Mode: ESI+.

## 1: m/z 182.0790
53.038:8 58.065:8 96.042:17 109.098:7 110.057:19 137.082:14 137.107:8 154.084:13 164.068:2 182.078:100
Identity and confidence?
Tentative composition C7H13NNaO3+.
Annotated peaks: 182.078: C7H13NNaO3+ (precursor) | 164.068: C7H11NNaO2+ | 154.084: C6H13NNaO2+ | 110.057: C4H9NNaO+ | 96.042: C3H7NNaO+ | 58.065: C3H8N+ | 53.038: C4H5+

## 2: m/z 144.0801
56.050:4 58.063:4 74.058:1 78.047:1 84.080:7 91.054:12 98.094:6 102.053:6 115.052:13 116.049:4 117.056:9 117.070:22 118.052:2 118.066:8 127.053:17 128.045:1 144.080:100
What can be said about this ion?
The ion is C10H10N+. This scan alone may not settle the call.

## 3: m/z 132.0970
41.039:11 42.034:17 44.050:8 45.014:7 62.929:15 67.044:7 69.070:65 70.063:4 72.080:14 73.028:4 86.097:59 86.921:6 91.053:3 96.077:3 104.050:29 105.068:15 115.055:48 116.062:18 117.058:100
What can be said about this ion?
No annotation.

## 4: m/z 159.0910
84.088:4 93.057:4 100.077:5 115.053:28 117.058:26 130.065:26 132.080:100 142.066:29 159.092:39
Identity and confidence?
Likely formula C10H10N2 ([M+H]+, ion C10H11N2+).
Candidates for C10H10N2 [M+H]+, with the chance of each: 1,2,3,4-tetrahydropyrrolo[2,3-b]indole, c1ccc2c3c([nH]c2c1)NCC3: 15% | other: 85%
Annotated peaks: 159.092: C10H11N2+ (precursor) | 142.066: C10H8N+ | 132.080: C9H10N+ | 130.065: C9H8N+ | 117.058: C8H7N+• | 115.053: C9H7+

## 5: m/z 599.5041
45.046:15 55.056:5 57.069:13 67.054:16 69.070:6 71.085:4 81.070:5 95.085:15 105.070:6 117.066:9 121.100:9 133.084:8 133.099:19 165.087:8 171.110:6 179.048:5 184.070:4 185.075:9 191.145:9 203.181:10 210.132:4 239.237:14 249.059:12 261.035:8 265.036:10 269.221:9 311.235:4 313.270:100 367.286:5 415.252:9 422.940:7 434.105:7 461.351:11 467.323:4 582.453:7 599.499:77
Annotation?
Low-mass fragments fit 121.100 C9H13+, 105.070 C8H9+, 95.085 C7H11+, 69.070 C5H9+, 67.054 C5H7+, 57.069 C4H9+.

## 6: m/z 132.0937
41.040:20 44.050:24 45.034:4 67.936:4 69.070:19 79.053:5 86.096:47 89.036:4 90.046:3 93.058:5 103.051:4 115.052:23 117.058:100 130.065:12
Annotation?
No confident match or formula.

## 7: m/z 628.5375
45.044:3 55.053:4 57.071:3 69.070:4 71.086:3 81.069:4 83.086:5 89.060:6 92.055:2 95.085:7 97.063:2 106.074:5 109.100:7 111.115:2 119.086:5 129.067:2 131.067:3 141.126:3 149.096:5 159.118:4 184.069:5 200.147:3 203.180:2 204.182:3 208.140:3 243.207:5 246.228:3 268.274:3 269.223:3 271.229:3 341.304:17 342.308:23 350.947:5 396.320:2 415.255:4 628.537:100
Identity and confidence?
Low-mass fragments fit 159.118 C12H15+, 119.086 C9H11+, 95.085 C7H11+, 89.060 C4H9O2+, 83.086 C6H11+, 81.069 C6H9+, 71.086 C5H11+, 69.070 C5H9+, 57.071 C4H9+. Often a marker: 89.060 (polyethylene glycol unit); isomers are possible.

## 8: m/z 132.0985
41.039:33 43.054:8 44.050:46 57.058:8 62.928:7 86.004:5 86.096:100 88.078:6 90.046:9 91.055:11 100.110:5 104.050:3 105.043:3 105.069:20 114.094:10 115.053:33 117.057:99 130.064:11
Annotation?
Unknown.

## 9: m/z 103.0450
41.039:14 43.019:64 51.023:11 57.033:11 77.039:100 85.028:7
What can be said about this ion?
Low-mass fragments fit 41.039 C3H5+.

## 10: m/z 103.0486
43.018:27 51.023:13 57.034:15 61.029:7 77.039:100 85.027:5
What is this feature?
Unassigned.

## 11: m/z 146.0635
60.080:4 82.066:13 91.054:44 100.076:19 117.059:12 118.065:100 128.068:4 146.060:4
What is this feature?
Tentative composition C6H12NOS+. The call may need more than this one scan.

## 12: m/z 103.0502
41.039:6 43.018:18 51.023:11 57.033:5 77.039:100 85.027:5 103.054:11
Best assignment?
Low-mass fragments fit 57.033 C3H5O+, 51.023 C4H3+, 43.018 C2H3O+, 41.039 C3H5+.

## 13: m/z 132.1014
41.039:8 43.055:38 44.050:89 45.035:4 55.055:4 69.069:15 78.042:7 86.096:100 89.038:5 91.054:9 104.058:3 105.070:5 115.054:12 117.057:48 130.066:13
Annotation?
Likely Leucine, CC(C)CC(N)C(=O)O or a close isomer (C6H13NO2, [M+H]+).
Candidates for C6H13NO2 [M+H]+, with the chance of each: Leucine, CC(C)CC(N)C(=O)O: 77% | other: 23%
Annotated peaks: 86.096: C5H12N+ | 69.069: C5H9+ | 55.055: C4H7+ | 44.050: C2H6N+ | 41.039: C3H5+

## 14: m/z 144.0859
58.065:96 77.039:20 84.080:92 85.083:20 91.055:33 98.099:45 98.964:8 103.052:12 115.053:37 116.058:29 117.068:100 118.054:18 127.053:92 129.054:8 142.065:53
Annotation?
Unknown.

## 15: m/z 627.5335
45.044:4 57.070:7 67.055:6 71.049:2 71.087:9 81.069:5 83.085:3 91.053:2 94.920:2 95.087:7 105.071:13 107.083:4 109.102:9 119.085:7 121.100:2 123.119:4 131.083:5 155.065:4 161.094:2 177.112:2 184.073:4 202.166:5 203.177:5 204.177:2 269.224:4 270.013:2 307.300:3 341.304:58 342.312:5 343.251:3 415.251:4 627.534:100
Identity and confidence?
Tentative composition C41H71O4+.
Annotated peaks: 627.534: C41H71O4+ (precursor) | 341.304: C21H41O3+ | 307.300: C21H39O+ | 119.085: C9H11+ | 109.102: C8H13+ | 105.071: C8H9+ | 83.085: C6H11+ | 81.069: C6H9+ | 67.055: C5H7+ | 57.070: C4H9+

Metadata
Organism or sample type: Homo sapiens
Mass spectrometer: 6545 Q-TOF LC/MS
Title: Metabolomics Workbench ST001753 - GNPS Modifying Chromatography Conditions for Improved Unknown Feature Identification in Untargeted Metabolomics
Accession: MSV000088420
